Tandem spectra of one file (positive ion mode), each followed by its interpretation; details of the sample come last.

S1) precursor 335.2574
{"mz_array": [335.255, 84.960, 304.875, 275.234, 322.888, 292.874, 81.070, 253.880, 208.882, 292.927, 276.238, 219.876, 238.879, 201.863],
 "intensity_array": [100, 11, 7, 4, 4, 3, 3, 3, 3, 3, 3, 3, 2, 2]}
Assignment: Low-mass fragments fit 81.070 C6H9+. Elutes at 1.2 min.

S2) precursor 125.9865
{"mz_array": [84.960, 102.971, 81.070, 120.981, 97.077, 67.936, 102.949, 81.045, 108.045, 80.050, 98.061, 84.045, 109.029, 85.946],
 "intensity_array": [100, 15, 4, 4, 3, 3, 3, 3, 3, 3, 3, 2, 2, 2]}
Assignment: Probably not a sample metabolite as such: calcium adduct ion, CaC3H4NO2+. Elutes at 1.2 min.

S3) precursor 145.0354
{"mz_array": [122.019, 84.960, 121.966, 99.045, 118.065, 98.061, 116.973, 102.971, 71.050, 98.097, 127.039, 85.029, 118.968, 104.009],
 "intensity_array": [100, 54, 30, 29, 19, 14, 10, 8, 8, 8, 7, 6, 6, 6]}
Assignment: Unassigned. Elutes at 1.2 min.

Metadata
Mass spectrometer: Q Exactive
Study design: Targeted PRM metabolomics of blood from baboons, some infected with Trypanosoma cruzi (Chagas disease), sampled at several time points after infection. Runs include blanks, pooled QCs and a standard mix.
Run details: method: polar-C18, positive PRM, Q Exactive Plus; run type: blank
Study: Massive UTEP BB Pos PRM 04192019
